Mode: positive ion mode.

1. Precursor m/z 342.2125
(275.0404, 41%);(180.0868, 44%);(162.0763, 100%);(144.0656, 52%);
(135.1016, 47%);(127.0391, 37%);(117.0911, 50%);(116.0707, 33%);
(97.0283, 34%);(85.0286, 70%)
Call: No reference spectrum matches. Candidate ion formulas, none certain: C14H32NO8+ (score 0.44, explains 76%). Small ions: 135.1016 C6H15O3+, 127.0391 C6H7O3+, 117.0911 C6H13O2+, 116.0707 C5H10NO2+, 97.0283 C5H5O2+, 85.0286 C4H5O2+. Retention time: 0.5 min.

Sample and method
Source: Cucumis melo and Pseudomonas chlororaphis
Instrument: Q Exactive
Preparation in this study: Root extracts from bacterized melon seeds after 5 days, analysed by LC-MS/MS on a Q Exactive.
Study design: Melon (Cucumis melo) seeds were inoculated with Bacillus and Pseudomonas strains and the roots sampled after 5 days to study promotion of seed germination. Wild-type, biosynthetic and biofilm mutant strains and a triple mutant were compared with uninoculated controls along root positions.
Time: 5 days
Strain: FZB42
Setting: root position: inicio
Material: seed root
Project: Bacterized roots 3
